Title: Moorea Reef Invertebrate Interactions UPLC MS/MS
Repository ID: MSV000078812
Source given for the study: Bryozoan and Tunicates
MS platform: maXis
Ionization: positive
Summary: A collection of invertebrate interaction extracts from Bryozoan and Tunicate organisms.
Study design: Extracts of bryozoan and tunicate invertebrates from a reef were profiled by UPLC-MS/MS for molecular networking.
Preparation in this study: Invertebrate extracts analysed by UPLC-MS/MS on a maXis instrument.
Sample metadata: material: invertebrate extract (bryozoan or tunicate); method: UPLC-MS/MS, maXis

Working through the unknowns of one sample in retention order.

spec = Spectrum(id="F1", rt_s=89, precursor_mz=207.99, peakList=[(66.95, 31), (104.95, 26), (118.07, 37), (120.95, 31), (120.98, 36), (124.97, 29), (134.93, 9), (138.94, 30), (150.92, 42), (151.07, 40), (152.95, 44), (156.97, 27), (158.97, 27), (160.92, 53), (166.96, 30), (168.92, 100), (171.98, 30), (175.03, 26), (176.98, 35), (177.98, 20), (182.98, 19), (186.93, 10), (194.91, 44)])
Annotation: Likely inorganic or metal-containing ion.

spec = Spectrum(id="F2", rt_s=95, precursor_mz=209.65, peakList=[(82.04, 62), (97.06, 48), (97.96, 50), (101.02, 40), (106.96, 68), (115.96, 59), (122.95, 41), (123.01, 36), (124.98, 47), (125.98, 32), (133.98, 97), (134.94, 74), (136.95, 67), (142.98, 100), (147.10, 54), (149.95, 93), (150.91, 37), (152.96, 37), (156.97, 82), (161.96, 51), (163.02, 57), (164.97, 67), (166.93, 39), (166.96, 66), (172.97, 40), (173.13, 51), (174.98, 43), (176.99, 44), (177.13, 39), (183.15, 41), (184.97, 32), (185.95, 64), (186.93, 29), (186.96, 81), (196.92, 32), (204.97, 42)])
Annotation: Likely inorganic or metal-containing ion.

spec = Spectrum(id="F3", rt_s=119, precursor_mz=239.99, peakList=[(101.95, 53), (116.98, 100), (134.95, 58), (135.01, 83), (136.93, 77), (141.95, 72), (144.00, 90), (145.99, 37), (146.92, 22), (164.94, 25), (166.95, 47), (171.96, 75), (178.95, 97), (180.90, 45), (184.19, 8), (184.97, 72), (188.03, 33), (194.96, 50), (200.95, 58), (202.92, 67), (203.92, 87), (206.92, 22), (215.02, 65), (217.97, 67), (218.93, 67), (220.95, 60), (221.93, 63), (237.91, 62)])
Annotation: Likely inorganic or metal-containing ion.

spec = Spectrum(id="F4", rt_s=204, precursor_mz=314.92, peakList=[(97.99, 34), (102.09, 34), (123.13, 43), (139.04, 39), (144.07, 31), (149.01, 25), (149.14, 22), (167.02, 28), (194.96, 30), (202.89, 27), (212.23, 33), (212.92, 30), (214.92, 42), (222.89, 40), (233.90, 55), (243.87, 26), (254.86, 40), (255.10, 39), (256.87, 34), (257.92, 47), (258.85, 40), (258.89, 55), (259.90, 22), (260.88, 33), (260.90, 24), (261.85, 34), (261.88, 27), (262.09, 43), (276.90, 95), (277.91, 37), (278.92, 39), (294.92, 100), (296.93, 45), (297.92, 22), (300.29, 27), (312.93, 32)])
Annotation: Likely inorganic or metal-containing ion.

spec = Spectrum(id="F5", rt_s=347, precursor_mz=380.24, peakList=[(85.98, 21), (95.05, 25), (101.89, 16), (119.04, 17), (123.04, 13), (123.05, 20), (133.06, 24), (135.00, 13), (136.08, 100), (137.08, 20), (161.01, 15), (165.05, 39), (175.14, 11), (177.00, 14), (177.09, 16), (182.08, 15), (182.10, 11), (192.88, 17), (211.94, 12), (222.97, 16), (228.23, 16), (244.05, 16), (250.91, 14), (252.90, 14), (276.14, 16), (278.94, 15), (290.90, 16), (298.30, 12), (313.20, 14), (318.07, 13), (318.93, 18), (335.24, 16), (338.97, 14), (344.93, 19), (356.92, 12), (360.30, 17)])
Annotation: Tentative composition C21H34NO5+.

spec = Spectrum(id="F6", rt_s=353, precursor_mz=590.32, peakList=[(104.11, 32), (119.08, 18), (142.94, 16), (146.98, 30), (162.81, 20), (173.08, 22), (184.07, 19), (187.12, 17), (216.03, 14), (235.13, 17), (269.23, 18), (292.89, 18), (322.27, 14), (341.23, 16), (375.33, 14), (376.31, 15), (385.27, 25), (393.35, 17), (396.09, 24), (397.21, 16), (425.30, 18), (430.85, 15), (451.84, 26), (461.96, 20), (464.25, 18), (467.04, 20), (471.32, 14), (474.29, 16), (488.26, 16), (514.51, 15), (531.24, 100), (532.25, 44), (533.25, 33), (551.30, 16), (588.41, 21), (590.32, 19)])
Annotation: Tentatively the lipid LPC 22:6 (C30H50NO7P, [M+Na]+). Another ion of the same compound would help confirm this.

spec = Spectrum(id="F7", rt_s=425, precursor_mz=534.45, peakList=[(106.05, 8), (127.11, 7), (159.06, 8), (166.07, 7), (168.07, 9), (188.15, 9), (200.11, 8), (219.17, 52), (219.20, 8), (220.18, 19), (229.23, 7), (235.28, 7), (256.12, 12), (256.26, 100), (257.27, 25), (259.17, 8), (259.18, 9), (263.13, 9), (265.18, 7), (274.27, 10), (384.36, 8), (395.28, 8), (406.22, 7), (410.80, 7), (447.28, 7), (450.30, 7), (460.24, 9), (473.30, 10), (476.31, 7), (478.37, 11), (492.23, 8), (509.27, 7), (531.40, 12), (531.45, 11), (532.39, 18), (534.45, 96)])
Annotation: Tentative composition C33H60NO4+.

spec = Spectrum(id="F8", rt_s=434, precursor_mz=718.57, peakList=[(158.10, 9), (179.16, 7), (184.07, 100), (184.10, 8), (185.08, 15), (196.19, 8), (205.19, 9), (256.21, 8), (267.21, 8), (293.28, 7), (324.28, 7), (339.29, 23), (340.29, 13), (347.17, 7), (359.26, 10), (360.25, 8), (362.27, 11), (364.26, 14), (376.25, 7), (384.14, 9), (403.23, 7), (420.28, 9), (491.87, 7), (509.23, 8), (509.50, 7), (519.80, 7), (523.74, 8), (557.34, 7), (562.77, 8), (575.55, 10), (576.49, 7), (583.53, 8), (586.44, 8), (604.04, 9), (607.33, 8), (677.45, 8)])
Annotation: Likely the lipid PC O-32:1 (C40H80NO7P, [M+H]+).

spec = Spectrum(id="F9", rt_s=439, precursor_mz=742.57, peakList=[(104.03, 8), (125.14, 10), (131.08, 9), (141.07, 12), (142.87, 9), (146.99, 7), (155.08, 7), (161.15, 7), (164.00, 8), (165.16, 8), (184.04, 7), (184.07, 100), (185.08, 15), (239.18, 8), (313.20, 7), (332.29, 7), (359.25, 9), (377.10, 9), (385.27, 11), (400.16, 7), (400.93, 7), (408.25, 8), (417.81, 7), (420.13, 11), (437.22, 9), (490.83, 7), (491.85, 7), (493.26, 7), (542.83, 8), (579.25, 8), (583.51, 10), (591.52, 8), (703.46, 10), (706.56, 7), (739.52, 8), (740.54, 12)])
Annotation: Tentatively the lipid PC O-34:3 (C42H80NO7P, [M+H]+).

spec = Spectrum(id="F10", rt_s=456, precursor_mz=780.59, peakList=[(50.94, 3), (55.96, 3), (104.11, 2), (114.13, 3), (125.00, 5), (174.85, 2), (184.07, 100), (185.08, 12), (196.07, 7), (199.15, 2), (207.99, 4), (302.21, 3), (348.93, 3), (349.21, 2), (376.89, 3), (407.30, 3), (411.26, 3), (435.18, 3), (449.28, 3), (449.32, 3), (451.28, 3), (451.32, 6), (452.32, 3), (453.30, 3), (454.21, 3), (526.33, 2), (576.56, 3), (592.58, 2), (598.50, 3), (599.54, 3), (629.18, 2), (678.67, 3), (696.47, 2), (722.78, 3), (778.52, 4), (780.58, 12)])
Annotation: Tentative composition C45H83NO7P+.
Candidates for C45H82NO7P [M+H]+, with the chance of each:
  CCCCCC=CCC=CCCCCCCCC(=O)CC(COC(=O)CCCCCCCC=CCC=CCCCCC)COP(=O)([O-])OCC[N+](C)(C)C (0.15)
  other (0.85)

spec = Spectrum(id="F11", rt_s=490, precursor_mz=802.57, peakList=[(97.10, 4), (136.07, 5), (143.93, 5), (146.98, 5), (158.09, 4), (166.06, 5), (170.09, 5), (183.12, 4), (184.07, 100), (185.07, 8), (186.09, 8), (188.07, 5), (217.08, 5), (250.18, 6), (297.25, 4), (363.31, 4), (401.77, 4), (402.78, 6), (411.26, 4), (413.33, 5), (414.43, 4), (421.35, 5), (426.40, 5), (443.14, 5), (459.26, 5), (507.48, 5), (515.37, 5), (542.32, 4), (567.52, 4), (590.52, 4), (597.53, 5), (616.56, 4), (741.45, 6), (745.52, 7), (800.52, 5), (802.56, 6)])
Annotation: Tentative composition C47H81NO7P+. Another ion of the same compound would help confirm this.

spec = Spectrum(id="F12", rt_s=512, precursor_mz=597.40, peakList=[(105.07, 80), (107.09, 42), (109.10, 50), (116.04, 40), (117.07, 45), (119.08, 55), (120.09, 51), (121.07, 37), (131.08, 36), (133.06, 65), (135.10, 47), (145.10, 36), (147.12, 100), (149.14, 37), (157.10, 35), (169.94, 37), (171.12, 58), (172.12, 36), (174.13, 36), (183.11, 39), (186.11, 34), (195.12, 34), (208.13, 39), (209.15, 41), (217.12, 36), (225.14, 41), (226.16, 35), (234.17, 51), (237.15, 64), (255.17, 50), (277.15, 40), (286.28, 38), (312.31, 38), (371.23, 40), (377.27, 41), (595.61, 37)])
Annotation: Tentative composition C40H53O4+.

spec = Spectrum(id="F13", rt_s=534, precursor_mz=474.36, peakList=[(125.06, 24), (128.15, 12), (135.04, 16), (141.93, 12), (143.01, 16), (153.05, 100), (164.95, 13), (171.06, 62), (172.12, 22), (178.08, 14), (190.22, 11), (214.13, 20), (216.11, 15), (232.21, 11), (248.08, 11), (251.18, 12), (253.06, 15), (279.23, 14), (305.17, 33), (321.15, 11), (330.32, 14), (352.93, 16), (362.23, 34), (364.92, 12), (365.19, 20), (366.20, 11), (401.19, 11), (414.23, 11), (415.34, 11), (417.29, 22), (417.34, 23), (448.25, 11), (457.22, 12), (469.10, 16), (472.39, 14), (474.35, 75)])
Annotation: Tentative composition C29H48NO4+. A better scan would help confirm this.

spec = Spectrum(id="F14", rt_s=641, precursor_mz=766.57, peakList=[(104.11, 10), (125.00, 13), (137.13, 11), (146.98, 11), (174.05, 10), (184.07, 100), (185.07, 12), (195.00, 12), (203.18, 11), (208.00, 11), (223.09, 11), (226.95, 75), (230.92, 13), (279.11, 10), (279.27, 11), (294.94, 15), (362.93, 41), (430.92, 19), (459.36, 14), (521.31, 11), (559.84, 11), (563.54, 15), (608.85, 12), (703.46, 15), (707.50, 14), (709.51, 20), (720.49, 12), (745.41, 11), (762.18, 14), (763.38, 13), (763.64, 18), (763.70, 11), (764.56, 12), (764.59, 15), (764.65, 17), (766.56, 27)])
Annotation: Tentative composition C44H81NO7P+.

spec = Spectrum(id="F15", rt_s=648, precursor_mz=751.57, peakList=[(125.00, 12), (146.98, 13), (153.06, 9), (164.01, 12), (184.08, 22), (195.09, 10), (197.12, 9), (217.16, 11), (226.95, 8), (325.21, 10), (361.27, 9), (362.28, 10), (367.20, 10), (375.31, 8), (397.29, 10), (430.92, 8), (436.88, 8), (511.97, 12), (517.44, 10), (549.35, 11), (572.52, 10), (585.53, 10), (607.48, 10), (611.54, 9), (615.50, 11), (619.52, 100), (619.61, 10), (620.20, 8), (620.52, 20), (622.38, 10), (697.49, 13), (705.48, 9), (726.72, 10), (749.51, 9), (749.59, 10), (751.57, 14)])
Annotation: Tentative composition C43H80N2O6P+.

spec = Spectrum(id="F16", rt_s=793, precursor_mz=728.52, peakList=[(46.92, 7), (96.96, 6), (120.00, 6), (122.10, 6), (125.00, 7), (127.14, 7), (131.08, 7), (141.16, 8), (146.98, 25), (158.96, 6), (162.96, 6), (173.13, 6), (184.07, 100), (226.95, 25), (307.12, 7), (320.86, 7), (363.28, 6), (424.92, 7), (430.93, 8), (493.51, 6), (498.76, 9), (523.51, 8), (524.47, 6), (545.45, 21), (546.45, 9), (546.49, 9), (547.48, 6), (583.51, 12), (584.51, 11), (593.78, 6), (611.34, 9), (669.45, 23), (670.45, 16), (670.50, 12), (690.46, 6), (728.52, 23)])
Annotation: Likely the lipid PC 32:3 (C40H74NO8P, [M+H]+).

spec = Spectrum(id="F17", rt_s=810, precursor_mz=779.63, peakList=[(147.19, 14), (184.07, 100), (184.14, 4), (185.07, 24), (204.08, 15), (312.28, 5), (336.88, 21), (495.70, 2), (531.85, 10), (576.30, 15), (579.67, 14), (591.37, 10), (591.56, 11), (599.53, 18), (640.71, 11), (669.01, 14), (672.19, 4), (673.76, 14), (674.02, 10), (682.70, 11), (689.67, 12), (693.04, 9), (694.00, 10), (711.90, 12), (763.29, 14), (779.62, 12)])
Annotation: Tentatively the lipid PC 34:0 (C42H84NO8P, [M+NH4]+).

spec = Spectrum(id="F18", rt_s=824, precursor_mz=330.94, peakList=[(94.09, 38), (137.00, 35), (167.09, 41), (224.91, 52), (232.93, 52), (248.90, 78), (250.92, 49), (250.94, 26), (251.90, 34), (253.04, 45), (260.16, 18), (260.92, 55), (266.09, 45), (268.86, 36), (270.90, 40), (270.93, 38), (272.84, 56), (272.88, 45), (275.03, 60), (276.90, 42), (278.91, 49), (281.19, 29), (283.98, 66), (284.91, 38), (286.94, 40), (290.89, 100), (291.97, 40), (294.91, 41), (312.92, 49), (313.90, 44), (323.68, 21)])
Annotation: Likely inorganic or metal-containing ion.
